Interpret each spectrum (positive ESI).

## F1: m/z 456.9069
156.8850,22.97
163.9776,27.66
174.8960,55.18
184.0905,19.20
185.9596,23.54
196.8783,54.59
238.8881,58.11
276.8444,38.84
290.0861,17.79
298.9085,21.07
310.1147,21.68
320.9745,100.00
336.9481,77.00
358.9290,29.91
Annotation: Reads as inorganic or metal-containing ion. Estimated probability 0.65. tR 21 s.

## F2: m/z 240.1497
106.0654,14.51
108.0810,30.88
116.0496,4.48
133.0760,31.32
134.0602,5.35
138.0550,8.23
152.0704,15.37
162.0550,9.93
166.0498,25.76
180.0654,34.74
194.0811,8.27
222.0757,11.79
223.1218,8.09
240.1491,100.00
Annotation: C15H17N3, seen as [M+H]+; assigned to Ditolylguanidine, Cc1ccccc1N=C(N)Nc1ccccc1C. tR 144 s.

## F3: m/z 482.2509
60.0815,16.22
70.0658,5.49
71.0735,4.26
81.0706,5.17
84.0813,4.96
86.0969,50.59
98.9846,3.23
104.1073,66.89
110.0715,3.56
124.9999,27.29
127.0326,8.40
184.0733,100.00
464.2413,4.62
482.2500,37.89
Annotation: Candidate ion formulas, none certain: C21H41NO9P+ (90% of fragment height). Top candidate: [M+H]+ of C21H40NO9P. If C21H41NO9P+: fragment formulas: 464.2413 C21H39NO8P+, 184.0733 C5H15NO4P+, 124.9999 C2H6O4P+, 104.1073 C5H14NO+, 86.0969 C5H12N+, 84.0813 C5H10N+, 81.0706 C6H9+, 70.0658 C4H8N+, 60.0815 C3H10N+. tR 151 s.

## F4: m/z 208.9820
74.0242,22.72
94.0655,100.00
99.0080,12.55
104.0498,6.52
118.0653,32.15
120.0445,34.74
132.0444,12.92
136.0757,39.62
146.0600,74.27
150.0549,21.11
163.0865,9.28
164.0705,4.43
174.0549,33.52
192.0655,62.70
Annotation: Composition C3H7NaO7P+; not identified further. This ion alone may not settle the call. Some main peaks are unassigned, so the spectrum may be mixed. tR 33 s.

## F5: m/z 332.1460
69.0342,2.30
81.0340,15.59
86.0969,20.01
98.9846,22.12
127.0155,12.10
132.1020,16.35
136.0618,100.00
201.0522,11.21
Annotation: Fragments with one fitting formula: 86.0969 C5H12N+, 81.0340 C5H5O+. Often a marker: 86.0969 (leucine or isoleucine immonium); isomers are possible. tR 28 s.

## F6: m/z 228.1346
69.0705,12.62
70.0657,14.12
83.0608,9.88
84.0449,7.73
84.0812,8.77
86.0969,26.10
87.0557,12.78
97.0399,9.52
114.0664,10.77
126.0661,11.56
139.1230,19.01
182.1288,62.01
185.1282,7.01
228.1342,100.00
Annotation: Ion formula probably C10H18N3O3+. This spectrum alone may not be enough to confirm it. Estimated probability 0.77. tR 122 s.
Annotated peaks: 228.1342 C10H18N3O3+ (precursor); 185.1282 C9H17N2O2+ (loss of HNCO); 182.1288 C9H16N3O+ (loss of CH2O2); 139.1230 C8H15N2+ (loss of C2H3NO3); 126.0661 C5H8N3O+; 114.0664 C4H8N3O+; 97.0399 C4H5N2O+; 87.0557 C3H7N2O+; 86.0969 C5H12N+; 84.0812 C5H10N+; 84.0449 C4H6NO+; 83.0608 C4H7N2+; 70.0657 C4H8N+; 69.0705 C5H9+

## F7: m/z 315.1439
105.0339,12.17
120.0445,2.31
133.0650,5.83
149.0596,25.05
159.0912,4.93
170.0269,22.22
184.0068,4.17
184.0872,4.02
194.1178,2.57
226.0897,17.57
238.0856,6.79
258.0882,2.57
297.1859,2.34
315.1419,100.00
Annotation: Unknown. tR 144 s.

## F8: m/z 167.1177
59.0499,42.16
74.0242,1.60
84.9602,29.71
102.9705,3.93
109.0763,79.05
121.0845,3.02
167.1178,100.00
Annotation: Ion formula probably C9H15N2O+. Estimated probability 0.73. tR 19 s.
Annotated peaks: 167.1178 C9H15N2O+ (precursor); 109.0763 C6H9N2+ (loss of C3H6O); 59.0499 C3H7O+

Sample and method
Source: Golden Syrian hamster
MS platform: Q Exactive Plus
Study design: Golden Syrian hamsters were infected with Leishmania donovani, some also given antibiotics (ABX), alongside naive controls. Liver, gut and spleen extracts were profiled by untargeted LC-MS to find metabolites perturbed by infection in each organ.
Treatment: antibiotics
Method: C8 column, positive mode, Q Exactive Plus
Health: infected with Leishmania donovani
Material: spleen
Project: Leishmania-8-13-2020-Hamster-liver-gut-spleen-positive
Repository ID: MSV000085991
